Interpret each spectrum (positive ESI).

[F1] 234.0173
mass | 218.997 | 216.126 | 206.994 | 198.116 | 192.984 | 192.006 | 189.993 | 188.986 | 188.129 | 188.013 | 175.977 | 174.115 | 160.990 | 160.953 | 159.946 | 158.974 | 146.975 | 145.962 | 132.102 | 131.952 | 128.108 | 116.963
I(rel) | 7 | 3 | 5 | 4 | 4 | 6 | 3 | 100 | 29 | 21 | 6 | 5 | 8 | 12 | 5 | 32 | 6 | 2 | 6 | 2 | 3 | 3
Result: Reads as inorganic or metal-containing ion. Estimated probability 0.80. Observed at 90 s.

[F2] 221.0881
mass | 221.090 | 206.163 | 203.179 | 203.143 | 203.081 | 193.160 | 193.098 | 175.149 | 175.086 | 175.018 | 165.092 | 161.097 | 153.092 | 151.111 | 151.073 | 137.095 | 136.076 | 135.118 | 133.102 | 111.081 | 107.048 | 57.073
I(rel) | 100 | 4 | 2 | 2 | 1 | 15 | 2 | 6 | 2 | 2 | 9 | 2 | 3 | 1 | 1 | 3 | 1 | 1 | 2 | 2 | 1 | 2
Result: Best ion formula, uncertain: C9H14N2NaO3+. This ion alone may not settle the call. Observed at 96 s.

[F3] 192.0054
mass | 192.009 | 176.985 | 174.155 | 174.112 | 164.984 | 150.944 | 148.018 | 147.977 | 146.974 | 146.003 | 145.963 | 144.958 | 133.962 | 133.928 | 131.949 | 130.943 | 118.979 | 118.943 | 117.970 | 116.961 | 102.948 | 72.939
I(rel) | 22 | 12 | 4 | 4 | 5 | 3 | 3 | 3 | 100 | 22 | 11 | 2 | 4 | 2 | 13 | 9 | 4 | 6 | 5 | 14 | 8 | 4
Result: Reads as inorganic or metal-containing ion. Estimated probability 0.80. Observed at 97 s.

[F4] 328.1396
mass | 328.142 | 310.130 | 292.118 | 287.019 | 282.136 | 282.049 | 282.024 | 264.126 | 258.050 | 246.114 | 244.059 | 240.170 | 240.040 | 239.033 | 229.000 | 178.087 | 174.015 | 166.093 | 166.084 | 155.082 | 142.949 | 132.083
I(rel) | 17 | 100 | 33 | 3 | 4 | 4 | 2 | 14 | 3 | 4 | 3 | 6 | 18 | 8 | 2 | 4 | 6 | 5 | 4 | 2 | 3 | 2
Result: Ion C15H22NO7+, likely [M+H]+ of C15H21NO7; structure open. Estimated probability 0.81. Observed at 106 s.
Assigned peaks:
328.142 = C15H22NO7+ precursor
310.130 = C15H20NO6+ (H2O lost)
292.118 = C15H18NO5+ (2 H2O lost)
282.136 = C14H20NO5+ (CH2O2 lost)
264.126 = C14H18NO4+ (CH2O2 + H2O lost)

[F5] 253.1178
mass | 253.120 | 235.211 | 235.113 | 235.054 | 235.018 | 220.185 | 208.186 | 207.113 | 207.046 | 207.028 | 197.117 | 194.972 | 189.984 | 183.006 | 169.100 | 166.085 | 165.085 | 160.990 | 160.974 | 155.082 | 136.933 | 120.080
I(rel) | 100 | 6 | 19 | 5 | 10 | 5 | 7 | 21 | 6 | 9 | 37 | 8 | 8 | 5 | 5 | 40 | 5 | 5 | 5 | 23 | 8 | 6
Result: Best ion formula, uncertain: C12H17N2O4+. Estimated probability 0.59. Observed at 276 s.
Assigned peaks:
253.120 = C12H17N2O4+ precursor
207.113 = C11H15N2O2+ (CH2O2 lost)
197.117 = C11H17O3+ (CN2O lost)
166.085 = C9H12NO2+ (C3H5NO2 lost)
155.082 = C7H11N2O2+ (C5H6O2 lost)
120.080 = C8H10N+

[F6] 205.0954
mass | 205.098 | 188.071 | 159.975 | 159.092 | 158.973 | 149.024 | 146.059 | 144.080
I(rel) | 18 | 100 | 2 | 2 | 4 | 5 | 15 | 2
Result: [M+H]+ of C11H12N2O2, probably Tryptophan, NC(Cc1c[nH]c2ccccc12)C(=O)O. Estimated probability 0.76. Observed at 378 s.
Chance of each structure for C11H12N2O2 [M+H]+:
0.76 Tryptophan, NC(Cc1c[nH]c2ccccc12)C(=O)O
0.24 other
Assigned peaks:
205.098 = C11H13N2O2+ precursor
188.071 = C11H10NO2+ (NH3 lost)
146.059 = C9H8NO+ (C2H5NO lost)

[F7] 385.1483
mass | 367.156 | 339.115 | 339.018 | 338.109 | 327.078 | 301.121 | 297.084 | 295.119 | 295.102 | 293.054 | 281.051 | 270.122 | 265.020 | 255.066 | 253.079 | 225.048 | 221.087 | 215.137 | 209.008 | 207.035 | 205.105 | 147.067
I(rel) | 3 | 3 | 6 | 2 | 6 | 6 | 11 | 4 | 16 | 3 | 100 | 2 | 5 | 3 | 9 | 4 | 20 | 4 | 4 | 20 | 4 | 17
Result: Reads as siloxane background ion. Estimated probability 0.95. Observed at 418 s.

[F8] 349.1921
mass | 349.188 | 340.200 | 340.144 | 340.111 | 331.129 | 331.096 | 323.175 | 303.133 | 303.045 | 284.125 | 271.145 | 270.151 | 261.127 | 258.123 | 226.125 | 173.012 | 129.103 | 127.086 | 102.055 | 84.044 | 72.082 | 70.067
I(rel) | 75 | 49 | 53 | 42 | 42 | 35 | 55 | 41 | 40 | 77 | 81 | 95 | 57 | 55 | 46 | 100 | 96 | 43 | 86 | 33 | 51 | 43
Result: Best ion formula, uncertain: C22H25N2O2+. Estimated probability 0.58. Observed at 555 s.
Chance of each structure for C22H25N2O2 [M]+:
0.43 NC(=O)C[N+]1(CC#CC(O)(c2ccccc2)c2ccccc2)CCCC1
0.57 other
Assigned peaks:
323.175 = C20H23N2O2+ (C2H2 lost)
271.145 = C16H19N2O2+ (C6H6 lost)
270.151 = C17H20NO2+ (C5H5N lost)
261.127 = C19H17O+ (C3H8N2O lost)
226.125 = C15H16NO+
129.103 = C6H13N2O+
127.086 = C6H11N2O+
102.055 = C4H8NO2+
84.044 = C4H6NO+
72.082 = C4H10N+
70.067 = C4H8N+

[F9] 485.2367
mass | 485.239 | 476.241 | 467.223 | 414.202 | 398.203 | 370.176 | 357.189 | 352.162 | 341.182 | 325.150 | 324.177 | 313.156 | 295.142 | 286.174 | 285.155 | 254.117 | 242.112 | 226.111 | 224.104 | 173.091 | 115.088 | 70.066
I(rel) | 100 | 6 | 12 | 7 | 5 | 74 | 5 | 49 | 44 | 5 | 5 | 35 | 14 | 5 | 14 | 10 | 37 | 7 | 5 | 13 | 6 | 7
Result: Ion C20H33N6O8+, likely [M+H]+ of C20H32N6O8; structure open. This scan alone may not settle the call. Estimated probability 0.79. Observed at 588 s.
Chance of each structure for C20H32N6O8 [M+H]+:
0.16 CC(NC(=O)C1CCCN1C(=O)CNC(=O)C(N)CO)C(=O)NCC(=O)N1CCCC1C(=O)O (in silico)
0.84 other
Assigned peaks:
485.239 = C20H33N6O8+ precursor
467.223 = C20H31N6O7+ (H2O lost)
414.202 = C17H28N5O7+ (C3H5NO lost)
398.203 = C17H28N5O6+ (C3H5NO2 lost)
370.176 = C15H24N5O6+
352.162 = C15H22N5O5+
324.177 = C12H26N3O7+
286.174 = C8H24N5O6+
224.104 = C10H14N3O3+
115.088 = C5H11N2O+
70.066 = C4H8N+

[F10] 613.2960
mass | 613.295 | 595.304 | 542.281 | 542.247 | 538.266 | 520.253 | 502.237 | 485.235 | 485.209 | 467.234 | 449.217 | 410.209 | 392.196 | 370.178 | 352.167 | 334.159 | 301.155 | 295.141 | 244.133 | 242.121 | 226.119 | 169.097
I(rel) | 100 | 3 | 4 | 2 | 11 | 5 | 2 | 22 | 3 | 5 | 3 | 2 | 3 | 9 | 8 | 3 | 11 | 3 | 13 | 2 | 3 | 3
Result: Ion C25H41N8O10+, likely [M+H]+ of C25H40N8O10; structure open. This scan alone may not settle the call. Estimated probability 0.78. Observed at 588 s.
Assigned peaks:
613.295 = C25H41N8O10+ precursor
542.281 = C24H40N5O9+ (CHN3O lost)
542.247 = C23H36N5O10+ (C2H5N3 lost)
538.266 = C23H36N7O8+ (C2H5NO2 lost)
520.253 = C23H34N7O7+ (C2H7NO3 lost)
370.178 = C20H24N3O4+
226.119 = C10H16N3O3+

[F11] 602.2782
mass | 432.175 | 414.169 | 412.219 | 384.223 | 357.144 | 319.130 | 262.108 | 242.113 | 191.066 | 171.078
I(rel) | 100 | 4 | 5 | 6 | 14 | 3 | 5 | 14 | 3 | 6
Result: Ion C24H40N7O11+, likely [M+H]+ of C24H39N7O11; structure open. This scan alone may not settle the call. Estimated probability 0.89. Observed at 604 s.
Assigned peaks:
171.078 = C7H11N2O3+

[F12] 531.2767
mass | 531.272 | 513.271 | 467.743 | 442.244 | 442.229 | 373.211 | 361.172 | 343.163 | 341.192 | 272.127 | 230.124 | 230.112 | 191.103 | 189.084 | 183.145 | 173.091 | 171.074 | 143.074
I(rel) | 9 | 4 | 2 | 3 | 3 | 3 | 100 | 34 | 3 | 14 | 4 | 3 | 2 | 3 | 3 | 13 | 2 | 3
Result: Ion C22H39N6O9+, likely [M+H]+ of C22H38N6O9; structure open. Estimated probability 0.86. Observed at 617 s.
Assigned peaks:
513.271 = C22H37N6O8+ (H2O lost)

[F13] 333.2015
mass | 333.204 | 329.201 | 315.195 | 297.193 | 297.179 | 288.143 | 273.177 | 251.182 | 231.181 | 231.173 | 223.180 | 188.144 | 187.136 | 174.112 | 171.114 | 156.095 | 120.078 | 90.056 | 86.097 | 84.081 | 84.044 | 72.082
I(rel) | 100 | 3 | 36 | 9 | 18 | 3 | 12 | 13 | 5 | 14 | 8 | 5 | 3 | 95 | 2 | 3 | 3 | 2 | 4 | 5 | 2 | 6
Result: Best ion formula, uncertain: C15H29N2O6+. Estimated probability 0.74. Observed at 621 s.
Assigned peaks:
333.204 = C15H29N2O6+ precursor
315.195 = C15H27N2O5+ (H2O lost)
297.179 = C15H25N2O4+ (2 H2O lost)
231.173 = C11H23N2O3+
223.180 = C13H23N2O+
188.144 = C13H18N+
174.112 = C8H16NO3+
84.081 = C5H10N+
72.082 = C4H10N+

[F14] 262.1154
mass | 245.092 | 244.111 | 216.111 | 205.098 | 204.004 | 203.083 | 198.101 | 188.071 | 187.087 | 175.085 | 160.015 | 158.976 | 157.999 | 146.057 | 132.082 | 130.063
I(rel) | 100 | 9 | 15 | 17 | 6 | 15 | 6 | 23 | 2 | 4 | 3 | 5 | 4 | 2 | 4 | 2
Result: [M+H]+ of C13H15N3O3; probably Glycyl-tryptophan, NCC(=O)NC(Cc1c[nH]c2ccccc12)C(=O)O or a near isomer. Estimated probability 0.71. Observed at 626 s.
Chance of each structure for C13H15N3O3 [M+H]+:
0.71 Glycyl-tryptophan, NCC(=O)NC(Cc1c[nH]c2ccccc12)C(=O)O
0.29 other
Assigned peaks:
245.092 = C13H13N2O3+ (NH3 lost)
244.111 = C13H14N3O2+ (H2O lost)
205.098 = C11H13N2O2+ (C2H3NO lost)
203.083 = C11H11N2O2+ (C2H5NO lost)
188.071 = C11H10NO2+ (C2H6N2O lost)

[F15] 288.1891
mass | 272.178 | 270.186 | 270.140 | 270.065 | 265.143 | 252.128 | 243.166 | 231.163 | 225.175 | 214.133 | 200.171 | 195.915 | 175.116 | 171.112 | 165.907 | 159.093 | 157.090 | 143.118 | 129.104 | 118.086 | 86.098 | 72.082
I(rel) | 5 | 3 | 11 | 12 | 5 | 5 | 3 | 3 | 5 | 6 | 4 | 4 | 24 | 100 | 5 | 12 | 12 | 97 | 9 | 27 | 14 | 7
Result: Ion C13H26N3O4+, likely [M+H]+ of C13H25N3O4; structure open. This scan alone may not settle the call. Estimated probability 0.72. Observed at 636 s.
Assigned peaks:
171.112 = C8H15N2O2+
159.093 = C10H11N2+
143.118 = C7H15N2O+
129.104 = C6H13N2O+
118.086 = C5H12NO2+
86.098 = C5H12N+
72.082 = C4H10N+

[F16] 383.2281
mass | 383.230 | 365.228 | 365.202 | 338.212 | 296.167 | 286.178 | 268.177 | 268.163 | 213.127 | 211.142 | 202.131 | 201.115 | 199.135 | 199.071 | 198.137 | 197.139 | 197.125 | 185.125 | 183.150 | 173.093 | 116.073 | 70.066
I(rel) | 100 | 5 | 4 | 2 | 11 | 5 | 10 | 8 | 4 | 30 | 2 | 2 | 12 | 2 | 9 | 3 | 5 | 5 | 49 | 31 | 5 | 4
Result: Ion C18H31N4O5+, likely [M+H]+ of C18H30N4O5; structure open. Estimated probability 0.81. Observed at 656 s.
Chance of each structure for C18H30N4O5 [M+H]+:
0.04 CC(C)CC(NC(=O)C1CCCN1)C(=O)NCC(=O)N1CCCC1C(=O)O (in silico)
0.04 CCC(C)C(NC(=O)C1CCCN1)C(=O)NCC(=O)N1CCCC1C(=O)O (in silico)
0.03 CCC(C)C(NC(=O)C1CCCN1)C(=O)N1CCCC1C(=O)NCC(=O)O (in silico)
0.03 CC(C)CC(NC(=O)C1CCCN1)C(=O)N1CCCC1C(=O)NCC(=O)O (in silico)
0.86 other
Assigned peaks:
383.230 = C18H31N4O5+ precursor
286.178 = C13H24N3O4+ (C5H7NO lost)
213.127 = C15H17O+
211.142 = C6H19N4O4+
199.135 = C11H19O3+
197.139 = C9H17N4O+
197.125 = C5H17N4O4+
183.150 = C10H19N2O+
173.093 = C7H13N2O3+
116.073 = C5H10NO2+
70.066 = C4H8N+

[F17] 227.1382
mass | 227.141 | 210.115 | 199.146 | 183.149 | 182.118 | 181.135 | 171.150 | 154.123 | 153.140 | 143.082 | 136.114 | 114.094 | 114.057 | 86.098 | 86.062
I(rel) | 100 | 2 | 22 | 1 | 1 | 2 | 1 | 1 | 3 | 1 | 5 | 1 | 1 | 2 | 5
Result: [M+H]+ of C11H18N2O3; probably cyclo(L-Leu-L-4-Hyp), CC(C)CC1NC(=O)C2CC(O)CN2C1=O or a near isomer. Estimated probability 0.73. Observed at 674 s.
Chance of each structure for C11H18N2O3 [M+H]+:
0.46 cyclo(L-Leu-L-4-Hyp), CC(C)CC1NC(=O)C2CC(O)CN2C1=O
0.04 CCC(C)C1NC(=O)C2CC(O)CN2C1=O
0.04 CC(C)CC1NC(=O)C2C(O)CCN2C1=O
0.46 other
Assigned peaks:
227.141 = C11H19N2O3+ precursor
210.115 = C11H16NO3+ (NH3 lost)
199.146 = C10H19N2O2+ (CO lost)
182.118 = C10H16NO2+ (CH3NO lost)
181.135 = C10H17N2O+ (CH2O2 lost)
153.140 = C9H17N2+ (C2H2O3 lost)
143.082 = C6H11N2O2+ (C5H8O lost)
136.114 = C9H14N+ (C2H5NO3 lost)
114.057 = C5H8NO2+
86.098 = C5H12N+
86.062 = C4H8NO+

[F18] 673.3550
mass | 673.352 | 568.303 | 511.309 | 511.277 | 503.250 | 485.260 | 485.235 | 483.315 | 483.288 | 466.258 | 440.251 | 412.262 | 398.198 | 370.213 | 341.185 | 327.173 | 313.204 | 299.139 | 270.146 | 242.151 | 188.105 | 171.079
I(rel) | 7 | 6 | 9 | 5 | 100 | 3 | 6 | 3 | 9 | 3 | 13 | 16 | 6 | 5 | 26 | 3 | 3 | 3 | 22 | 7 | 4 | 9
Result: Ion C28H49N8O11+, likely [M+H]+ of C28H48N8O11; structure open. Estimated probability 0.87. Observed at 675 s.
Assigned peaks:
673.352 = C28H49N8O11+ precursor
242.151 = C11H20N3O3+
171.079 = C7H11N2O3+

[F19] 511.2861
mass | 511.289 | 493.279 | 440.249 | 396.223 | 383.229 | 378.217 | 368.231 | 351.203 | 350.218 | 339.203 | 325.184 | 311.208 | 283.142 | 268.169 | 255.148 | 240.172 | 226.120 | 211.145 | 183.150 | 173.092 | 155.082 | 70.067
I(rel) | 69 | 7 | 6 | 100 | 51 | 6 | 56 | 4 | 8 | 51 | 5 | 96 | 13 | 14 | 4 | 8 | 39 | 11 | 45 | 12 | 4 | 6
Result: Ion C23H39N6O7+, likely [M+H]+ of C23H38N6O7; structure open. Likely class: Polypeptides. This scan alone may not settle the call. Estimated probability 0.87. Observed at 686 s.
Assigned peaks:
511.289 = C23H39N6O7+ precursor
493.279 = C23H37N6O6+ (H2O lost)
440.249 = C20H34N5O6+ (C3H5NO lost)
396.223 = C18H30N5O5+
378.217 = C18H28N5O4+
368.231 = C17H30N5O4+
283.142 = C12H19N4O4+
240.172 = C12H22N3O2+
226.120 = C10H16N3O3+
211.145 = C11H19N2O2+
183.150 = C10H19N2O+
173.092 = C7H13N2O3+
155.082 = C7H11N2O2+
70.067 = C4H8N+

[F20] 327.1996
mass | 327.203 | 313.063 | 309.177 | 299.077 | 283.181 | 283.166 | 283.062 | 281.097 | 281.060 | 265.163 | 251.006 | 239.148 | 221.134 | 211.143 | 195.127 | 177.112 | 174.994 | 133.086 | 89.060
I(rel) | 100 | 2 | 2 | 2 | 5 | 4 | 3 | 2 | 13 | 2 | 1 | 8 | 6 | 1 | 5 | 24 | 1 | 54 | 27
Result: Tentatively heptaethylene glycol, OCCOCCOCCOCCOCCOCCOCCO (C14H30O8, [M+H]+). This ion alone may not settle the call. Estimated probability 0.55. Observed at 689 s.
Assigned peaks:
327.203 = C14H31O8+ precursor
239.148 = C10H23O6+ (C4H8O2 lost)
177.112 = C8H17O4+
133.086 = C6H13O3+
89.060 = C4H9O2+

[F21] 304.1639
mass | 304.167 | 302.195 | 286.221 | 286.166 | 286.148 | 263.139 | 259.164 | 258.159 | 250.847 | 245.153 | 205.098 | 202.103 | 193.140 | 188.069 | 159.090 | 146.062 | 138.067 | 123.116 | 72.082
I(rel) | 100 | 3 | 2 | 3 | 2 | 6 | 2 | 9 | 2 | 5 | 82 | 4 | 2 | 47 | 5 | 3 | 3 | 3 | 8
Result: Tentatively Val-trp, CC(C)C(N)C(=O)NC(Cc1c[nH]c2ccccc12)C(=O)O or a related isomer (C16H21N3O3, [M+H]+). Likely class: Carboxylic acids and derivatives. Estimated probability 0.59. Observed at 694 s.
Chance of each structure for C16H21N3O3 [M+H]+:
0.59 Val-trp, CC(C)C(N)C(=O)NC(Cc1c[nH]c2ccccc12)C(=O)O
0.05 2-(2-aminopentanoylamino)-3-(1H-indol-3-yl)propanoic acid, CCCC(N)C(=O)NC(Cc1c[nH]c2ccccc12)C(=O)O
0.03 NCCCCC(=O)NC(Cc1c[nH]c2ccccc12)C(=O)O (in silico)
0.33 other
Assigned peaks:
304.167 = C16H22N3O3+ precursor
263.139 = C14H19N2O3+ (C2H3N lost)
258.159 = C15H20N3O+ (CH2O2 lost)
205.098 = C11H13N2O2+ (C5H9NO lost)
188.069 = C11H10NO2+
72.082 = C4H10N+

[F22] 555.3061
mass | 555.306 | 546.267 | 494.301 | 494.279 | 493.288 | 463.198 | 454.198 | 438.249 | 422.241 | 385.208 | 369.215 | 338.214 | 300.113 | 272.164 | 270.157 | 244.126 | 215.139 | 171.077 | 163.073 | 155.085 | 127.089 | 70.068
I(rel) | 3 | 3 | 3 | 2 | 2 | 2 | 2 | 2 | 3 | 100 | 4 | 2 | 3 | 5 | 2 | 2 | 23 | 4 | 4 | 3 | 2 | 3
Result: Ion C25H43N6O8+, likely [M+H]+ of C25H42N6O8; structure open. This scan alone may not settle the call. Estimated probability 0.74. Observed at 697 s.
Assigned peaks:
215.139 = C10H19N2O3+
171.077 = C7H11N2O3+

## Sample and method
Acquired on: TripleTOF 5600
Sample metadata: material: culture medium; method: TripleTOF 5600+ positive, Phenyl-Hexyl nanoLC; run type: medium control; treatment: 1 M NaCl (optimal)
Data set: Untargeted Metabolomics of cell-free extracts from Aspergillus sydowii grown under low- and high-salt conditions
